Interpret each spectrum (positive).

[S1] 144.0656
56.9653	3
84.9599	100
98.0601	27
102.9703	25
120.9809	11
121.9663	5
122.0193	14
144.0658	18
The ion is C6H10NO3+. May be an in-source fragment. Much of the strong signal is not assigned to this ion. Retention time: 1.0 min.

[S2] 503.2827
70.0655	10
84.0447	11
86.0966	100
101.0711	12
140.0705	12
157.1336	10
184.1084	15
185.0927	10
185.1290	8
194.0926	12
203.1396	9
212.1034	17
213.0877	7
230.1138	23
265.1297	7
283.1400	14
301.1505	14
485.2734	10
Ion C21H39N6O8+, likely [M+H]+ of C21H38N6O8; structure open. Retention time: 1.0 min.
Assigned peaks: 70.0655: C4H8N+ | 84.0447: C4H6NO+ | 86.0966: C5H12N+ | 101.0711: C4H9N2O+ | 140.0705: C7H10NO2+ | 157.1336: C8H17N2O+ | 184.1084: C8H14N3O2+ | 185.0927: C8H13N2O3+ | 185.1290: C9H17N2O2+ | 194.0926: C9H12N3O2+ | 203.1396: C9H19N2O3+ | 212.1034: C9H14N3O3+ | 230.1138: C9H16N3O4+ | 301.1505: C12H21N4O5+ | 485.2734: C21H37N6O7+ (H2O lost)
Possible structures for C21H38N6O8 [M+H]+ (probability): CC(C)CC(NC(=O)C(C)NC(=O)C(NC(=O)C(N)CCC(N)=O)C(C)O)C(=O)NC(C)C(=O)O (in silico), p=12% | none of these, p=88%

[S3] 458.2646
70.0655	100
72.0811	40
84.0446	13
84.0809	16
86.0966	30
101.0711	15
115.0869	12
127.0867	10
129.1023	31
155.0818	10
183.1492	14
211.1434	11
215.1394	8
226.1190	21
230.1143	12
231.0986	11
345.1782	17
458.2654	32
Tentative formulas, best first: C25H36N3O5+ (95% of fragment height). If right, neutral C25H35N3O5, [M+H]+. If C25H36N3O5+: main product ions: 231.0986 C9H15N2O5+, 230.1143 C9H16N3O4+, 226.1190 C10H16N3O3+, 215.1394 C10H19N2O3+, 211.1434 C11H19N2O2+, 183.1492 C10H19N2O+, 155.0818 C7H11N2O2+, 129.1023 C6H13N2O+, 127.0867 C6H11N2O+, 115.0869 C5H11N2O+, 101.0711 C4H9N2O+, 86.0966 C5H12N+, 84.0809 C5H10N+, 84.0446 C4H6NO+, 72.0811 C4H10N+, 70.0655 C4H8N+. Retention time: 1.1 min.

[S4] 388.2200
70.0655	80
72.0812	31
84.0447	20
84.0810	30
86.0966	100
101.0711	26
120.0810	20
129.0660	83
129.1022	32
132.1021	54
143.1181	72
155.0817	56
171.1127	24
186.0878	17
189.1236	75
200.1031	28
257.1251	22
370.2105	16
Ion C16H30N5O6+, likely [M+H]+ of C16H29N5O6; structure open. Class: Polypeptides. Retention time: 1.1 min.
Assigned peaks: 70.0655: C4H8N+ | 72.0812: C4H10N+ | 84.0447: C4H6NO+ | 84.0810: C5H10N+ | 86.0966: C5H12N+ | 101.0711: C4H9N2O+ | 120.0810: C8H10N+ | 129.0660: C5H9N2O2+ | 129.1022: C6H13N2O+ | 132.1021: C6H14NO2+ | 143.1181: C7H15N2O+ | 155.0817: C7H11N2O2+ | 171.1127: C8H15N2O2+ | 186.0878: C7H12N3O3+ | 189.1236: C8H17N2O3+ | 200.1031: C8H14N3O3+ | 257.1251: C10H17N4O4+ | 370.2105: C16H28N5O5+ (H2O lost)

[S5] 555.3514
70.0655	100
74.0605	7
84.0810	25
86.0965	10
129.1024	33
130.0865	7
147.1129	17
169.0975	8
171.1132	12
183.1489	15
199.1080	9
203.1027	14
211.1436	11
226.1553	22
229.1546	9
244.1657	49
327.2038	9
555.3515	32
By mass alone: 171.1132 C8H15N2O2+, 169.0975 C8H13N2O2+, 147.1129 C6H15N2O2+, 130.0865 C6H12NO2+, 129.1024 C6H13N2O+, 86.0965 C5H12N+, 84.0810 C5H10N+, 74.0605 C3H8NO+, 70.0655 C4H8N+. Retention time: 1.1 min.

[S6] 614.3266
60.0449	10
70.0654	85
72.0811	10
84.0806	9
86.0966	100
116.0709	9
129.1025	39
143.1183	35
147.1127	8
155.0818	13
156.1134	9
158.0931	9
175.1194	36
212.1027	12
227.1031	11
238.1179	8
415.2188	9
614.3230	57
By mass alone: 156.1134 C7H14N3O+, 155.0818 C7H11N2O2+, 147.1127 C6H15N2O2+, 143.1183 C7H15N2O+, 129.1025 C6H13N2O+, 116.0709 C5H10NO2+, 86.0966 C5H12N+, 84.0806 C5H10N+, 72.0811 C4H10N+, 70.0654 C4H8N+, 60.0449 C2H6NO+. Retention time: 1.1 min.

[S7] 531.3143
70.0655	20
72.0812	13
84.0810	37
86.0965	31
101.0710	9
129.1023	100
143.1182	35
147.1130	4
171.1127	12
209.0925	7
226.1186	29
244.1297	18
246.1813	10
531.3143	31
Tentative composition C23H43N6O8+. Class: Carboxylic acids and derivatives. Retention time: 1.2 min.
Assigned peaks: 70.0655: C4H8N+ | 72.0812: C4H10N+ | 84.0810: C5H10N+ | 86.0965: C5H12N+ | 101.0710: C4H9N2O+ | 129.1023: C6H13N2O+ | 143.1182: C7H15N2O+ | 171.1127: C8H15N2O2+ | 209.0925: C10H13N2O3+ | 226.1186: C10H16N3O3+ | 244.1297: C10H18N3O4+ | 246.1813: C11H24N3O3+ | 531.3143: C23H43N6O8+ precursor

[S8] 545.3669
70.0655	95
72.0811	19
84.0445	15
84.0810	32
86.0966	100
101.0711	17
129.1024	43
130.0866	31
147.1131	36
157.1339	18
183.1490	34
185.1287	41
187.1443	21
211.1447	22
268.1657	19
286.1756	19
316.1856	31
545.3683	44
By mass alone: 157.1339 C8H17N2O+, 147.1131 C6H15N2O2+, 130.0866 C6H12NO2+, 129.1024 C6H13N2O+, 101.0711 C4H9N2O+, 86.0966 C5H12N+, 84.0810 C5H10N+, 84.0445 C4H6NO+, 72.0811 C4H10N+, 70.0655 C4H8N+. Retention time: 1.2 min.

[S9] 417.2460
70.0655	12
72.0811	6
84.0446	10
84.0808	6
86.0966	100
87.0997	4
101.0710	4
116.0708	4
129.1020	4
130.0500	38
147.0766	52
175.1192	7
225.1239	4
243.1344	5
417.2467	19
By mass alone: 147.0766 C5H11N2O3+, 130.0500 C5H8NO3+, 86.0966 C5H12N+, 84.0808 C5H10N+, 84.0446 C4H6NO+, 72.0811 C4H10N+, 70.0655 C4H8N+. Retention time: 1.2 min.

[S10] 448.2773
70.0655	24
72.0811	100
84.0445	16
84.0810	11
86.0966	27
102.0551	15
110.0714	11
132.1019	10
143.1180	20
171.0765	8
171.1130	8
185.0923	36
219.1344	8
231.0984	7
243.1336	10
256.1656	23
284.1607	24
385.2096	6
Tentative composition C19H38N5O7+. Retention time: 1.2 min.
Assigned peaks: 70.0655: C4H8N+ | 72.0811: C4H10N+ | 84.0445: C4H6NO+ | 84.0810: C5H10N+ | 86.0966: C5H12N+ | 102.0551: C4H8NO2+ | 110.0714: C5H8N3+ | 132.1019: C6H14NO2+ | 143.1180: C7H15N2O+ | 171.0765: C7H11N2O3+ | 171.1130: C8H15N2O2+ | 185.0923: C8H13N2O3+ | 219.1344: C9H19N2O4+ | 231.0984: C9H15N2O5+ | 243.1336: C11H19N2O4+ | 256.1656: C12H22N3O3+ | 284.1607: C13H22N3O4+ | 385.2096: C17H29N4O6+ (C2H9NO lost)

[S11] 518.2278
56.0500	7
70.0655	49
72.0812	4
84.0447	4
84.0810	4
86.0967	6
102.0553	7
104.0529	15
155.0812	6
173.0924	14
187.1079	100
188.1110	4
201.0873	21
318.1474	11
Tentative formulas, best first: C29H32N3O6+ (88% of fragment height); C21H36N5O8S+ (98% of fragment height). By mass alone: 173.0924 C7H13N2O3+, 102.0553 C4H8NO2+, 86.0967 C5H12N+, 70.0655 C4H8N+, 56.0500 C3H6N+. Retention time: 1.3 min.

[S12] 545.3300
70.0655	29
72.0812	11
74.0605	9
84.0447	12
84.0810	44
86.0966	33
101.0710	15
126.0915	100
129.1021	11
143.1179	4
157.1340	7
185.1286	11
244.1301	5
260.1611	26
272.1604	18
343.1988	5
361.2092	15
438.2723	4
Tentative composition C24H45N6O8+. Retention time: 1.4 min.
Assigned peaks: 70.0655: C4H8N+ | 72.0812: C4H10N+ | 74.0605: C3H8NO+ | 84.0447: C4H6NO+ | 84.0810: C5H10N+ | 86.0966: C5H12N+ | 101.0710: C4H9N2O+ | 126.0915: C7H12NO+ | 129.1021: C6H13N2O+ | 143.1179: C7H15N2O+ | 157.1340: C8H17N2O+ | 185.1286: C9H17N2O2+ | 244.1301: C10H18N3O4+ | 260.1611: C11H22N3O4+ | 272.1604: C12H22N3O4+ | 343.1988: C15H27N4O5+ | 361.2092: C15H29N4O6+ | 438.2723: C21H36N5O5+

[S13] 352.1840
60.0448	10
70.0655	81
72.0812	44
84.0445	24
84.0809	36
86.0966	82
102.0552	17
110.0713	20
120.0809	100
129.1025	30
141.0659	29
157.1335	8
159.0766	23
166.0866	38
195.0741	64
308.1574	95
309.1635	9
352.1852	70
Ion C15H27N3NaO5+, likely [M+Na]+ of C15H27N3O5; structure open. Retention time: 1.4 min.
Assigned peaks: 60.0448: C2H6NO+ | 70.0655: C4H8N+ | 72.0812: C4H10N+ | 84.0445: C4H6NO+ | 84.0809: C5H10N+ | 86.0966: C5H12N+ | 102.0552: C4H8NO2+ | 110.0713: C5H8N3+ | 120.0809: C8H10N+ | 129.1025: C6H13N2O+ | 141.0659: C6H9N2O2+ | 157.1335: C8H17N2O+ | 159.0766: C6H11N2O3+ | 166.0866: C9H12NO2+ | 195.0741: C7H12N2NaO3+ | 308.1574: C13H23N3NaO4+ (C2H4O lost) | 352.1852: C15H27N3NaO5+ precursor

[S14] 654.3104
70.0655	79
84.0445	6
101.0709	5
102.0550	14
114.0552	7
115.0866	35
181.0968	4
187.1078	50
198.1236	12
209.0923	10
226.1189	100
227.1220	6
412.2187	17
By mass alone: 115.0866 C5H11N2O+, 114.0552 C5H8NO2+, 102.0550 C4H8NO2+, 101.0709 C4H9N2O+, 84.0445 C4H6NO+, 70.0655 C4H8N+. Retention time: 1.4 min.

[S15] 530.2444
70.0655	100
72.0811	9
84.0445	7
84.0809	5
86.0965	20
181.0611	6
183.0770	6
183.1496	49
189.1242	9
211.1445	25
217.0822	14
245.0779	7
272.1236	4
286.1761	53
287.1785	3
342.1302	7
By mass alone: 86.0965 C5H12N+, 84.0809 C5H10N+, 84.0445 C4H6NO+, 72.0811 C4H10N+, 70.0655 C4H8N+. Retention time: 1.5 min.

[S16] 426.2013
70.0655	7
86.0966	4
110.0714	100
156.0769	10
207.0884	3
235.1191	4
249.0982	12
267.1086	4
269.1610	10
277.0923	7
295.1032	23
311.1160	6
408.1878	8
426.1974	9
By mass alone: 156.0769 C6H10N3O2+, 110.0714 C5H8N3+, 70.0655 C4H8N+. Retention time: 1.5 min.

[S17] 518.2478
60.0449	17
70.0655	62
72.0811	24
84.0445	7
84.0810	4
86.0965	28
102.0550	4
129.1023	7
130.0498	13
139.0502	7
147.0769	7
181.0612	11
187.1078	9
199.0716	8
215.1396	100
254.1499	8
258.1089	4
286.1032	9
Tentative composition C21H36N5O10+. This scan alone may not settle the call. Retention time: 1.5 min.
Assigned peaks: 60.0449: C2H6NO+ | 70.0655: C4H8N+ | 72.0811: C4H10N+ | 84.0445: C4H6NO+ | 86.0965: C5H12N+ | 129.1023: C6H13N2O+ | 130.0498: C5H8NO3+ | 139.0502: C6H7N2O2+ | 147.0769: C5H11N2O3+ | 181.0612: C8H9N2O3+ | 187.1078: C8H15N2O3+ | 199.0716: C8H11N2O4+ | 215.1396: C10H19N2O3+ | 254.1499: C12H20N3O3+ | 286.1032: C11H16N3O6+

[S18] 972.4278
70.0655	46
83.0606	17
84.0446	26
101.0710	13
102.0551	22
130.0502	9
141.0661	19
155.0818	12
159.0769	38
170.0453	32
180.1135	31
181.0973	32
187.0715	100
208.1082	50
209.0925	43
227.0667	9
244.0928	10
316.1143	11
By mass alone: 159.0769 C6H11N2O3+, 155.0818 C7H11N2O2+, 141.0661 C6H9N2O2+, 130.0502 C5H8NO3+, 102.0551 C4H8NO2+, 101.0710 C4H9N2O+, 84.0446 C4H6NO+, 83.0606 C4H7N2+, 70.0655 C4H8N+. Retention time: 1.6 min.

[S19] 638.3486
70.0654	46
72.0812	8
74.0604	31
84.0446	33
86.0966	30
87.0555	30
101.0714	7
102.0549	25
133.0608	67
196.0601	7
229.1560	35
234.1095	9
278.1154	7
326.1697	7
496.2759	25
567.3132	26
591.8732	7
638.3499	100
Ion C27H49N7NaO9+, likely [M+Na]+ of C27H49N7O9; structure open. Another ion of the same compound would help confirm this. Retention time: 1.8 min.
Assigned peaks: 70.0654: C4H8N+ | 72.0812: C4H10N+ | 74.0604: C3H8NO+ | 84.0446: C4H6NO+ | 86.0966: C5H12N+ | 87.0555: C3H7N2O+ | 101.0714: C4H9N2O+ | 102.0549: C4H8NO2+ | 133.0608: C4H9N2O3+ | 638.3499: C27H49N7NaO9+ precursor

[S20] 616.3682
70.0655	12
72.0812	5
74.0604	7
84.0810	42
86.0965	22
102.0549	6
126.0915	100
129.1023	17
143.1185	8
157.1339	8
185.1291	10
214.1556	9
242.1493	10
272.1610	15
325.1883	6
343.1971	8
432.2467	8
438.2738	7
Ion C27H50N7O9+, likely [M+H]+ of C27H49N7O9; structure open. Retention time: 1.8 min.
Assigned peaks: 70.0655: C4H8N+ | 72.0812: C4H10N+ | 74.0604: C3H8NO+ | 84.0810: C5H10N+ | 86.0965: C5H12N+ | 102.0549: C4H8NO2+ | 126.0915: C7H12NO+ | 129.1023: C6H13N2O+ | 143.1185: C7H15N2O+ | 157.1339: C8H17N2O+ | 185.1291: C9H17N2O2+ | 214.1556: C10H20N3O2+ | 242.1493: C11H20N3O3+ | 325.1883: C15H25N4O4+ | 432.2467: C18H34N5O7+

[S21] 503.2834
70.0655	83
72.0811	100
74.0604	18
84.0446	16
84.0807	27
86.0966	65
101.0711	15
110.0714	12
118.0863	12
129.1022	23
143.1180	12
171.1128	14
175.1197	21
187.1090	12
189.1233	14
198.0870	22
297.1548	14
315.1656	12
Tentative composition C21H39N6O8+. This scan alone may not settle the call. Retention time: 1.9 min.
Assigned peaks: 70.0655: C4H8N+ | 72.0811: C4H10N+ | 74.0604: C3H8NO+ | 84.0446: C4H6NO+ | 84.0807: C5H10N+ | 86.0966: C5H12N+ | 101.0711: C4H9N2O+ | 110.0714: C5H8N3+ | 118.0863: C5H12NO2+ | 129.1022: C6H13N2O+ | 143.1180: C7H15N2O+ | 171.1128: C8H15N2O2+ | 175.1197: C6H15N4O2+ | 189.1233: C8H17N2O3+ | 198.0870: C8H12N3O3+ | 315.1656: C13H23N4O5+
Possible structures for C21H38N6O8 [M+H]+ (probability): CC(NC(=O)C(N)CCC(N)=O)C(=O)NC(C(=O)NC(CO)C(=O)NC(C(=O)O)C(C)C)C(C)C (in silico), p=14% | none of these, p=86%

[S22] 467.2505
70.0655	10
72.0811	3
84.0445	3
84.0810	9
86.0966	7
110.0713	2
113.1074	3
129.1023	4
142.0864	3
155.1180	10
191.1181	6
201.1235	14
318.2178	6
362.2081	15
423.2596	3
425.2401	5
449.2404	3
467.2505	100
Tentative composition C22H35N4O7+. This scan alone may not settle the call. Retention time: 2.2 min.
Assigned peaks: 70.0655: C4H8N+ | 72.0811: C4H10N+ | 84.0445: C4H6NO+ | 84.0810: C5H10N+ | 86.0966: C5H12N+ | 110.0713: C5H8N3+ | 113.1074: C6H13N2+ | 129.1023: C6H13N2O+ | 142.0864: C7H12NO2+ | 155.1180: C8H15N2O+ | 191.1181: C11H15N2O+ | 201.1235: C9H17N2O3+ | 318.2178: C18H28N3O2+ | 362.2081: C19H28N3O4+ | 423.2596: C21H35N4O5+ (CO2 lost) | 425.2401: C20H33N4O6+ (C2H2O lost) | 449.2404: C22H33N4O6+ (H2O lost) | 467.2505: C22H35N4O7+ precursor

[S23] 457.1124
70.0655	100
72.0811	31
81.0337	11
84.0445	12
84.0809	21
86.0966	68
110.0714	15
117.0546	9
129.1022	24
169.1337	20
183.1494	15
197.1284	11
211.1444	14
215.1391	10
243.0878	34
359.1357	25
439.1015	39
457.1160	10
[M+H]+ of C17H21N4O9P; best candidate, uncertain: flavin mononucleotide, Cc1cc2nc3c(O)nc(=O)nc-3n(CC(O)C(O)C(O)COP(=O)(O)O)c2cc1C. Retention time: 2.2 min.
Assigned peaks: 70.0655: C4H8N+ | 72.0811: C4H10N+ | 81.0337: C5H5O+ | 84.0445: C4H6NO+ | 84.0809: C5H10N+ | 86.0966: C5H12N+ | 110.0714: C5H8N3+ | 117.0546: C5H9O3+ | 129.1022: C6H13N2O+ | 169.1337: C9H17N2O+ | 197.1284: C10H17N2O2+ | 211.1444: C11H19N2O2+ | 243.0878: C12H11N4O2+ | 359.1357: C17H19N4O5+ (H3PO4 lost) | 439.1015: C17H20N4O8P+ (H2O lost) | 457.1160: C17H22N4O9P+ precursor
Possible structures for C17H21N4O9P [M+H]+ (probability): flavin mononucleotide, Cc1cc2nc3c(O)nc(=O)nc-3n(CC(O)C(O)C(O)COP(=O)(O)O)c2cc1C, p=60% | Cc1cc2nc3c(=O)[nH]c(=O)nc-3n(CC(O)C(OP(=O)(O)O)C(O)CO)c2cc1C, p=14% | Cc1cc2nc3c(=O)[nH]c(=O)nc-3n(CC(O)C(O)C(CO)OP(=O)(O)O)c2cc1C, p=9% | Cc1ccc2c(nc3c(=O)[nH]c(=O)nc-3n2CC(O)C(O)C(O)COP(=O)(O)O)c1C, p=6% | Cc1cc2nc3c(=O)n(P(=O)(O)O)c(=O)nc-3n(CC(O)C(O)C(O)CO)c2cc1C, p=5% | none of these, p=6%

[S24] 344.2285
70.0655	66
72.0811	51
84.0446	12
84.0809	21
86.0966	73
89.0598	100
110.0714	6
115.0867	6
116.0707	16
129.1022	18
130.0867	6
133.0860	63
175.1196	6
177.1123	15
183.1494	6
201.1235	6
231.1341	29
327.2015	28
Tentative composition C14H34NO8+. This scan alone may not settle the call. Retention time: 2.3 min.
Assigned peaks: 89.0598: C4H9O2+ | 133.0860: C6H13O3+ | 177.1123: C8H17O4+ | 327.2015: C14H31O8+ (NH3 lost)

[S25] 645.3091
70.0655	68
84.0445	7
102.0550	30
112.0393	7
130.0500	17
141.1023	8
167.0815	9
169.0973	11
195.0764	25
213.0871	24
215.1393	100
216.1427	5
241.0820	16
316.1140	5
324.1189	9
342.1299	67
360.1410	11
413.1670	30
Ion C27H45N6O12+, likely [M+H]+ of C27H44N6O12; structure open. Retention time: 2.3 min.
Assigned peaks: 70.0655: C4H8N+ | 84.0445: C4H6NO+ | 102.0550: C4H8NO2+ | 112.0393: C5H6NO2+ | 130.0500: C5H8NO3+ | 141.1023: C7H13N2O+ | 167.0815: C8H11N2O2+ | 169.0973: C8H13N2O2+ | 195.0764: C9H11N2O3+ | 213.0871: C9H13N2O4+ | 215.1393: C10H19N2O3+ | 241.0820: C10H13N2O5+ | 316.1140: C12H18N3O7+ | 324.1189: C14H18N3O6+ | 342.1299: C14H20N3O7+ | 360.1410: C14H22N3O8+
